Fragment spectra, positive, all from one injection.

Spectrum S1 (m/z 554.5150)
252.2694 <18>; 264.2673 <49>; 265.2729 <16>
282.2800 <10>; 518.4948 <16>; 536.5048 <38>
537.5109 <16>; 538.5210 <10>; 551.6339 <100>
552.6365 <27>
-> The ion is C34H68NO4+. Much of the strong signal is not assigned to this ion. Eluted at 9.4 min.

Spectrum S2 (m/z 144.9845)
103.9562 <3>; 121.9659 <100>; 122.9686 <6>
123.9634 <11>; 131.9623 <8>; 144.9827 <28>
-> Best ion formula, uncertain: C5H2N2NaS+. A better scan would help confirm this. Much of the strong signal is not assigned to this ion. Eluted at 9.4 min.

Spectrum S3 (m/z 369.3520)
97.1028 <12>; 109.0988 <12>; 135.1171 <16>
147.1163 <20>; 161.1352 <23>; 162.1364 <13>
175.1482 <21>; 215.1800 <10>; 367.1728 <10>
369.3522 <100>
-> The ion is C27H45+. Eluted at 9.5 min.

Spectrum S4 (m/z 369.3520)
83.0849 <10> C6H11+; 95.0845 <6> C7H11+; 109.1010 <11> C8H13+
135.1139 <9>; 147.1164 <24> C11H15+; 148.1190 <5>
161.1306 <28>; 163.1469 <5>; 175.1487 <9> C13H19+ (C14H26 lost)
369.3518 <100> C27H45+ (precursor)
-> The ion is C27H45+. Likely class: Steroids and steroid derivatives. Eluted at 9.5 min.
Chance of each structure: 0.10 Cholesterol, CC(C)CCCC(C)C1CCC2C3CC=C4CC(O)CCC4(C)C3CCC12C as [M+H-H2O]+ | 0.06 CC(C)CCCC(C)C1CCC2C3C(O)CC4=CCCCC4(C)C3CCC12C as [M+H-H2O]+ | 0.05 CC(C)CCCC(C)C1CCC2C3CC(O)C4=CCCCC4(C)C3CCC12C as [M+H-H2O]+ | 0.05 CC(C)=CCCC(C)C1CCC2C3CC=C4CCCCC4(C)C3CCC12C as [M+H]+ | 0.74 not listed

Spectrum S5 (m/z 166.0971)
83.0594 <3> C4H7N2+ (C4H5NO lost); 84.0448 <8> C4H6NO+ (C4H6N2 lost); 85.0773 <2> C4H9N2+ (C4H3NO lost)
107.0597 <2> C6H7N2+ (C2H5NO lost); 124.0869 <46> C6H10N3+ (C2H2O lost); 125.0698 <13> C6H9N2O+ (C2H3N lost)
148.0825 <4>; 150.9595 <2>; 166.0973 <100> C8H12N3O+ (precursor)
-> Likely formula C8H11N3O ([M+H]+, ion C8H12N3O+). Eluted at 9.5 min.
Chance of each structure for C8H11N3O [M+H]+: 0.09 N-(2,5-dimethylpyrimidin-4-yl)acetamide, CC(=O)Nc1nc(C)ncc1C (in silico) | 0.04 CC(=O)Nc1cnc(C)nc1C (in silico) | 0.04 CC(=O)Nc1nc(C)cnc1C (in silico) | 0.83 not listed

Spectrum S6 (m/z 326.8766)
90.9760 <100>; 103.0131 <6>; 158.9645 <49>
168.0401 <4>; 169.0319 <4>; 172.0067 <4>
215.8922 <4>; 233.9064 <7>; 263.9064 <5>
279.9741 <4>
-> Best ion formula, uncertain: C5H2ClKN4NaO3S2+. This ion alone may not settle the call. Much of the strong signal is not assigned to this ion. Eluted at 9.5 min.

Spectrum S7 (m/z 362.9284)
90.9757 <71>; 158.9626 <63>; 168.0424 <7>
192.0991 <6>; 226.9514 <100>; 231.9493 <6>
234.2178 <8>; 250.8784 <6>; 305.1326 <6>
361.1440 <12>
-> Likely inorganic or metal-containing ion. Eluted at 9.6 min.

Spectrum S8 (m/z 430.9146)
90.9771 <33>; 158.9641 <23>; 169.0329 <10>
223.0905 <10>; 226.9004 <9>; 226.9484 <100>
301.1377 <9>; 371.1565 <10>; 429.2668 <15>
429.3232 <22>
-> Likely inorganic or metal-containing ion. A better scan would help confirm this. Eluted at 9.6 min.

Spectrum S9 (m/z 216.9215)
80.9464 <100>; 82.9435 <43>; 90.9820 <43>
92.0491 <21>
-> Best ion formula, uncertain: C5H4Cl3O3+. Eluted at 9.6 min.

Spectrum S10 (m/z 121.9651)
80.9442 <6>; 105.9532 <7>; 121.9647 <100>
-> Likely inorganic or metal-containing ion. A better scan would help confirm this. Eluted at 9.7 min.

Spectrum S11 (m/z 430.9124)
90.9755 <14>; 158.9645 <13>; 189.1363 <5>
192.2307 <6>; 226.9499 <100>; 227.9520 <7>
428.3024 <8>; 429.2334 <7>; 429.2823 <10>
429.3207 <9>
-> Likely inorganic or metal-containing ion. A better scan would help confirm this. Eluted at 9.7 min.

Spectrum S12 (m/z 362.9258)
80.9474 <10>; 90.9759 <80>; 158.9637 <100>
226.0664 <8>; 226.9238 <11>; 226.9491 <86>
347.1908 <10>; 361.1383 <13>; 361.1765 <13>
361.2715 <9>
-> Likely inorganic or metal-containing ion. Eluted at 9.7 min.

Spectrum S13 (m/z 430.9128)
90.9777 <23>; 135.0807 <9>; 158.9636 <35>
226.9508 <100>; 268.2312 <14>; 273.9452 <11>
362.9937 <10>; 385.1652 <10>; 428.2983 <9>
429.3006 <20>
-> Likely inorganic or metal-containing ion. A better scan would help confirm this. Eluted at 9.7 min.

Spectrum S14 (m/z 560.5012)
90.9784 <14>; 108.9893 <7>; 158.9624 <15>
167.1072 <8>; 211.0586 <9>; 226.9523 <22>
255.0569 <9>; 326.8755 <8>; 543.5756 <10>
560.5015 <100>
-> Best ion formula, uncertain: C36H66NO3+. A better scan would help confirm this. Eluted at 9.7 min.

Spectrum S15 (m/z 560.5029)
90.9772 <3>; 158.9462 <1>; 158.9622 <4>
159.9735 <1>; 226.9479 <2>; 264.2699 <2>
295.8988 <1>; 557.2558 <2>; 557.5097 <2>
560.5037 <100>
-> Best ion formula, uncertain: C36H66NO3+. A better scan would help confirm this. Eluted at 9.7 min.

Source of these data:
Sample origin: Homo sapiens
MS platform: impact
Run details: material: feces; extract: ethanol-water (9:1); method: C18 reverse phase, ESI positive, Maxis Impact HD; time: day 6; clinical group: healthy
Dataset: Malawi Legume Study
Tags: Stool, metabolomics
